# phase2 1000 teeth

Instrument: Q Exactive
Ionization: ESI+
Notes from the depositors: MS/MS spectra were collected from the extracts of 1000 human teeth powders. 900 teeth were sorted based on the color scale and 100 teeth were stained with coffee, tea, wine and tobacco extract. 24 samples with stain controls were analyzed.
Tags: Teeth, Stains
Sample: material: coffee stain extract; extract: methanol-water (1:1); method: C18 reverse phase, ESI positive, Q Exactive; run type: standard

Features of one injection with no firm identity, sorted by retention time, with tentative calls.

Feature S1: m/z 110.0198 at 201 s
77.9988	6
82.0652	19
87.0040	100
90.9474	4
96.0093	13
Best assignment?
Reads as magnesium adduct ion (MgC2H4N3O+). This scan alone may not settle the call.

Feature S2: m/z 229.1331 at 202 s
81.0336	3
86.0964	13	C5H12N+
95.0489	3
105.0697	46	C8H9+
116.0704	26
125.0708	72	C6H9N2O+
151.0869	2
161.0707	19	C9H9N2O+
169.1014	2
183.0789	2
186.1274	2
187.0736	2
201.1051	2
211.0952	3
229.1335	100	C14H17N2O+ precursor
Best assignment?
Ion C14H17N2O+, likely [M+H]+ of C14H16N2O; structure open.

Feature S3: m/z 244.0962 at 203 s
79.0543	2
80.0495	5	C5H6N+
91.0541	15	C7H7+ benzyl/tropylium
103.0540	13	C8H7+
105.0697	12	C8H9+
107.0490	8	C7H7O+
120.0442	3
131.0489	25	C9H7O+
143.0853	2
153.0696	3
168.0806	16	C12H10N+
170.0961	100	C12H12N+
180.0804	6	C13H10N+
188.1065	3
198.0910	55	C13H12NO+
216.1017	55	C13H14NO2+
226.0862	3
244.0964	15	C14H14NO3+ precursor
Annotation?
Likely 2-(2-formylpyrrol-1-yl)-3-phenylpropanoic acid, O=Cc1cccn1C(Cc1ccccc1)C(=O)O (C14H13NO3, [M+H]+).
Chance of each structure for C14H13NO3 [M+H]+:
0.71 2-(2-formylpyrrol-1-yl)-3-phenylpropanoic acid, O=Cc1cccn1C(Cc1ccccc1)C(=O)O
0.04 O=C(O)C1=CCC2C(Cc3ccccc3)C(=O)N12
0.25 not listed

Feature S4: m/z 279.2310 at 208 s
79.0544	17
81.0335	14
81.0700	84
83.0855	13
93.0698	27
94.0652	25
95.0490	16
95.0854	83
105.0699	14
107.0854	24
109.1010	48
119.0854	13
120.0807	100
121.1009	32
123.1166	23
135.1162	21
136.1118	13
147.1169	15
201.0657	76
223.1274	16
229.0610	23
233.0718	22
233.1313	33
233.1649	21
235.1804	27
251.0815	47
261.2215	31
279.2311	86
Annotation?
Neutral losses: H2O to 261.2215. Small ions: 147.1169 C11H15+, 135.1162 C10H15+, 123.1166 C9H15+, 121.1009 C9H13+, 119.0854 C9H11+, 109.1010 C8H13+, 107.0854 C8H11+, 105.0699 C8H9+, 95.0854 C7H11+, 95.0490 C6H7O+, 93.0698 C7H9+, 83.0855 C6H11+, 81.0700 C6H9+, 81.0335 C5H5O+, 79.0544 C6H7+. No confident formula. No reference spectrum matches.

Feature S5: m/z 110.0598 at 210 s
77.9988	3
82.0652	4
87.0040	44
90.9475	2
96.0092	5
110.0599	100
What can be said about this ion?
Best ion formula, uncertain: C6H8NO+.

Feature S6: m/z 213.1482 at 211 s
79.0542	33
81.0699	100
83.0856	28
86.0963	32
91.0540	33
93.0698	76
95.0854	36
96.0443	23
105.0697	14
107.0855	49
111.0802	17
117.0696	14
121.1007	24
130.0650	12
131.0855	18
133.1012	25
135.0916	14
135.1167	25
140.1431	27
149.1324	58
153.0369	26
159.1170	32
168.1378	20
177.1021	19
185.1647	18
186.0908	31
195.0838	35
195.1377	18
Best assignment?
Neutral losses: H2O to 195.1377, 3 H2O to 159.1170, CH2O2 + H2O to 149.1324. Small ions: 168.1378 C10H18NO+, 149.1324 C11H17+, 140.1431 C9H18N+, 135.1167 C10H15+, 121.1007 C9H13+, 111.0802 C7H11O+, 107.0855 C8H11+, 95.0854 C7H11+, 93.0698 C7H9+, 83.0856 C6H11+, 81.0699 C6H9+, 79.0542 C6H7+. No confident formula. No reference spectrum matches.

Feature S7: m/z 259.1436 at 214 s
81.0335	2	C5H5O+
91.0541	4	C7H7+
92.0575	3
95.0491	3	C6H7O+
103.0538	2	C8H7+
107.0492	2
109.0284	2	C6H5O2+
122.0836	2
131.0493	2	C9H7O+
132.0523	3
135.0914	38	C8H11N2+
137.0596	2	C8H9O2+
149.0597	2	C9H9O2+
177.0545	3
181.1011	1
184.1118	3	C13H14N+
185.1153	14
213.0907	3	C14H13O2+
213.1101	5
213.1411	2
229.0969	7	C13H13N2O2+
230.1175	1
231.1208	21
241.0837	3
241.1201	5
243.1128	3	C14H15N2O2+
244.1204	16	C14H16N2O2+•
259.1439	100	C15H19N2O2+ precursor
Identity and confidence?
Ion C15H19N2O2+, likely [M+H]+ of C15H18N2O2; structure open.

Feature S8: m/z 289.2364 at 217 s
81.0336	33	C5H5O+
81.0699	87	C6H9+
83.0855	79	C6H11+
91.0540	27	C7H7+
93.0697	33	C7H9+
95.0490	38	C6H7O+
95.0854	98	C7H11+
97.1011	100	C7H13+
105.0696	33	C8H9+
107.0853	43	C8H11+
109.1011	65	C8H13+
111.1166	45	C8H15+
119.0854	31	C9H11+
121.1010	66	C9H13+
123.1169	29	C9H15+
133.1010	57	C10H13+
135.1165	72	C10H15+
147.1164	46	C11H15+
161.1319	40
190.0861	39
217.1949	88	C16H25+
233.1299	37
235.2053	70	C16H27O+
243.1501	43
247.0710	84
253.2158	49	C16H29O2+
271.0984	27
271.1412	39
What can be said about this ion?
Ion C16H33O4+, likely [M+H]+ of C16H32O4; structure open.
Chance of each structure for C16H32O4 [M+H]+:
0.06 9,16-dihydroxy-palmitic acid, O=C(O)CCCCCCCC(O)CCCCCCCO
0.05 10,16-dihydroxyhexadecanoic acid, O=C(O)CCCCCCCCC(O)CCCCCCO
0.04 8,16-dihydroxyhexadecanoic acid, O=C(O)CCCCCCC(O)CCCCCCCCO
0.85 not listed

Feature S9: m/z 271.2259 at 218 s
81.0334	40	C5H5O+
81.0699	99	C6H9+
83.0855	94	C6H11+
91.0541	40	C7H7+
93.0698	34	C7H9+
95.0854	92	C7H11+
97.1011	100	C7H13+
105.0696	42	C8H9+
107.0851	28	C8H11+
109.1008	53	C8H13+
111.1167	38	C8H15+
119.0853	38	C9H11+
121.1011	64	C9H13+
133.1010	37	C10H13+
135.1167	72	C10H15+
147.1164	44	C11H15+
161.0596	44
161.1070	49
161.1324	26
165.0698	51
183.0798	64
211.0752	57
217.1949	73	C16H25+
225.0883	37
229.0861	27
235.2052	49	C16H27O+
243.1487	34
253.0826	40
Which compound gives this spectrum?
A weak lead: FA 16:1;O, C16H30O3, [M+H]+.

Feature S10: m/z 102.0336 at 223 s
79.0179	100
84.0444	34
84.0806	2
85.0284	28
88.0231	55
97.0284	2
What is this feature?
The ion is C7H4N+. Another ion of the same compound would help confirm this. Some main peaks are unassigned, so the spectrum may be mixed.

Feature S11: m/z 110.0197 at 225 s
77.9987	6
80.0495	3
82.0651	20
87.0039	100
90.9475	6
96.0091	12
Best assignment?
Reads as magnesium adduct ion (MgC2H4N3O+). This scan alone may not settle the call.

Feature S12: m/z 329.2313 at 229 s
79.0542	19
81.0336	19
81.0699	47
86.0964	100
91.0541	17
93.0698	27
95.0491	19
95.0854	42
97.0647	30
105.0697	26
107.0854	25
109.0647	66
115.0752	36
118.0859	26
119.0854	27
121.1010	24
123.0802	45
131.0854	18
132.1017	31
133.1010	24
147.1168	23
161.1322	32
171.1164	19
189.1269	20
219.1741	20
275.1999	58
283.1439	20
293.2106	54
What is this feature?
Neutral losses: 2 H2O to 293.2106, 3 H2O to 275.1999. Small ions: 171.1164 C13H15+, 161.1322 C12H17+, 147.1168 C11H15+, 133.1010 C10H13+, 131.0854 C10H11+, 123.0802 C8H11O+, 121.1010 C9H13+, 119.0854 C9H11+, 118.0859 C5H12NO2+, 115.0752 C6H11O2+, 109.0647 C7H9O+, 107.0854 C8H11+, 105.0697 C8H9+, 97.0647 C6H9O+, 95.0854 C7H11+, 95.0491 C6H7O+, 93.0698 C7H9+, 91.0541 C7H7+, 86.0964 C5H12N+, 81.0699 C6H9+, 81.0336 C5H5O+, 79.0542 C6H7+. Possible markers: 91.0541 (benzyl or tropylium), 86.0964 (leucine or isoleucine immonium). No confident formula. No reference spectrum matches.

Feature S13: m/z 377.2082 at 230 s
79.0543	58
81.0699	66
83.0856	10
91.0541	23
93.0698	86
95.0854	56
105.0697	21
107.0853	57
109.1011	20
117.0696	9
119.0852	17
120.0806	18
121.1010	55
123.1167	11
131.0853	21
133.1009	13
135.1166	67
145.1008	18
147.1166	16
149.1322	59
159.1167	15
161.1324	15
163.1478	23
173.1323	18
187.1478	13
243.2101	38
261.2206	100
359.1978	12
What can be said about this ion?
Neutral losses: H2O to 359.1978. Small ions: 173.1323 C13H17+, 163.1478 C12H19+, 161.1324 C12H17+, 159.1167 C12H15+, 149.1322 C11H17+, 147.1166 C11H15+, 145.1008 C11H13+, 135.1166 C10H15+, 133.1009 C10H13+, 131.0853 C10H11+, 123.1167 C9H15+, 121.1010 C9H13+, 120.0806 C8H10N+, 119.0852 C9H11+, 117.0696 C9H9+, 109.1011 C8H13+, 107.0853 C8H11+, 105.0697 C8H9+, 95.0854 C7H11+, 93.0698 C7H9+, 91.0541 C7H7+, 83.0856 C6H11+, 81.0699 C6H9+, 79.0543 C6H7+. Possible markers: 120.0806 (phenylalanine immonium), 91.0541 (benzyl or tropylium). Formula candidates: C23H30NaO3+ (score 0.17, explains 97%); C20H34KO4+ (score 0.08, explains 97%). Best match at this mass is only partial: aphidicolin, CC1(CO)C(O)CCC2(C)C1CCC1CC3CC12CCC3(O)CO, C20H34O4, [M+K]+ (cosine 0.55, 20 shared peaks).

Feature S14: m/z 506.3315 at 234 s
81.0699	37	C6H9+
83.0855	5	C6H11+
86.0965	11
93.0699	6	C7H9+
95.0854	39	C7H11+
99.0804	12	C6H11O+
107.0853	7	C8H11+
109.1011	15	C8H13+
111.0438	5	C6H7O2+
113.0957	6	C7H13O+
120.0807	6
121.1011	9	C9H13+
123.1166	12	C9H15+
129.0545	7	C6H9O3+
133.1008	6	C10H13+
135.1167	6	C10H15+
136.0757	4
137.1322	9	C10H17+
147.1165	12	C11H15+
149.1323	6	C11H17+
163.1478	7	C12H19+
165.1270	6	C11H17O+
173.1323	6	C13H17+
243.2100	6	C18H27+
261.2203	9	C18H29O+
279.2312	100	C18H31O2+
297.2417	14	C18H33O3+
471.2949	6	C25H43O8+
What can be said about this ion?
Ion C25H48NO9+, likely [M+NH4]+ of C25H44O9; structure open.

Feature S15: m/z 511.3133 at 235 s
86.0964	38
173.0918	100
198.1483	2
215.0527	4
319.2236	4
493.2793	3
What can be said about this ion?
Small ions: 173.0918 C7H13N2O3+, 86.0964 C5H12N+. Possible markers: 86.0964 (leucine or isoleucine immonium). No confident formula. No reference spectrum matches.

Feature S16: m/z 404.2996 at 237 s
79.0542	16	C6H7+
81.0699	29	C6H9+
86.0964	22
91.0540	16	C7H7+
93.0698	32	C7H9+
95.0854	27	C7H11+
105.0334	18	C7H5O+
105.0696	14	C8H9+
107.0853	28	C8H11+
109.1010	18	C8H13+
117.0696	12	C9H9+
119.0854	18	C9H11+
120.0806	23
121.1010	27	C9H13+
133.1010	19	C10H13+
135.1164	24	C10H15+
145.1009	12	C11H13+
147.1165	20	C11H15+
149.1323	14	C11H17+
152.1068	12	C9H14NO+
161.1322	12	C12H17+
173.1320	15	C13H17+
211.1438	100
259.2050	23	C18H27O+
261.1591	16
277.2155	35	C18H29O2+
351.2524	33	C21H35O4+
369.2630	42	C21H37O5+
What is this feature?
Best ion formula, uncertain: C21H42NO6+. Another ion of the same compound would help confirm this.

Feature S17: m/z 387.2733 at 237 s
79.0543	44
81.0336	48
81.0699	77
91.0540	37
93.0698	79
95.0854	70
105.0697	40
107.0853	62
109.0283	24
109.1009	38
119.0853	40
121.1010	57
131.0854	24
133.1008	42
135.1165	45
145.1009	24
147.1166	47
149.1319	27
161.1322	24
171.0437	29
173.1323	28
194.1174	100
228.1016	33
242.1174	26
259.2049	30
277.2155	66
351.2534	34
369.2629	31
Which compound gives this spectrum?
Neutral losses: H2O to 369.2629, 2 H2O to 351.2534. Small ions: 173.1323 C13H17+, 161.1322 C12H17+, 149.1319 C11H17+, 147.1166 C11H15+, 145.1009 C11H13+, 135.1165 C10H15+, 133.1008 C10H13+, 131.0854 C10H11+, 121.1010 C9H13+, 119.0853 C9H11+, 109.1009 C8H13+, 109.0283 C6H5O2+, 107.0853 C8H11+, 105.0697 C8H9+, 95.0854 C7H11+, 93.0698 C7H9+, 91.0540 C7H7+, 81.0699 C6H9+, 81.0336 C5H5O+, 79.0543 C6H7+. Possible markers: 91.0540 (benzyl or tropylium). No confident formula. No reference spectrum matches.

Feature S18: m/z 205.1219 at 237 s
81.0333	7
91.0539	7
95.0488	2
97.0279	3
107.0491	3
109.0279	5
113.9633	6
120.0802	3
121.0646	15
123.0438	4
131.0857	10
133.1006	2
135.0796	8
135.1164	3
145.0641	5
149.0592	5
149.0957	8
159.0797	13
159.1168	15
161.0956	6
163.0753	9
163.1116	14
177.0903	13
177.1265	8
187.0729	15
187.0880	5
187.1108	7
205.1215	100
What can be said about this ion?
Neutral losses: C2H4 to 177.0903, C2H2O to 163.1116, CH2O2 to 159.1168, C2H6O to 159.0797. Small ions: 163.1116 C11H15O+, 159.1168 C12H15+, 149.0957 C10H13O+, 135.1164 C10H15+, 133.1006 C10H13+, 131.0857 C10H11+, 123.0438 C7H7O2+, 121.0646 C8H9O+, 107.0491 C7H7O+, 95.0488 C6H7O+, 91.0539 C7H7+, 81.0333 C5H5O+. Possible markers: 91.0539 (benzyl or tropylium). No confident formula. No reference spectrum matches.

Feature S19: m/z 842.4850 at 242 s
86.0964	34	C5H12N+
120.0809	4	C8H10N+
157.1333	6	C8H17N2O+
171.1126	6	C8H15N2O2+
173.1284	3
183.1127	4	C9H15N2O2+
184.1330	5	C10H18NO2+
185.1276	5	C9H17N2O2+
199.1070	3
199.1803	6	C11H23N2O+
201.1218	5
227.1022	5	C10H15N2O4+
247.1285	5	C10H19N2O5+
267.1703	4	C14H23N2O3+
285.1796	3
295.1644	41	C15H23N2O4+
313.1748	42	C15H25N2O5+
366.2381	10
384.2489	9
394.2332	63
412.2437	78
483.2806	100
596.3651	27
842.4724	6
What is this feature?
Best ion formula, uncertain: C39H68N7O13+.
